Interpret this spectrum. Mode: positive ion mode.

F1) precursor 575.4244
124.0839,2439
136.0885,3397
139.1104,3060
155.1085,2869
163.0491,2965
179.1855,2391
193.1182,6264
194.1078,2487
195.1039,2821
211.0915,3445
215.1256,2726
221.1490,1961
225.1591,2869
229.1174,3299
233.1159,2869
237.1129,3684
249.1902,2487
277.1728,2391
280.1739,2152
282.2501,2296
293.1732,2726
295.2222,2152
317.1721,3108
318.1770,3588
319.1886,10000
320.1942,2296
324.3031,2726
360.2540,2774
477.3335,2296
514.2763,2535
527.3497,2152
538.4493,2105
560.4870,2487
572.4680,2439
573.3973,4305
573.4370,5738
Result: Tentative composition C35H59O6+. This scan alone may not settle the call. RT 533 s.

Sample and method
Source: Homo sapiens
Instrument: maXis
Study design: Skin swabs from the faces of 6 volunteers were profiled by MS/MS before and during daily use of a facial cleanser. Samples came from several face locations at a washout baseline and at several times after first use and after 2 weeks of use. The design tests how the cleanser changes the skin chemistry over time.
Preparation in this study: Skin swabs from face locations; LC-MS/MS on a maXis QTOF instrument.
Time: day 1, 8 hours after first use
Treatment: Colgate facial cleanser
Material: facial skin swab
Data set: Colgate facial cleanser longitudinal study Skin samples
Tags: Facial cleanser, skin, temporal
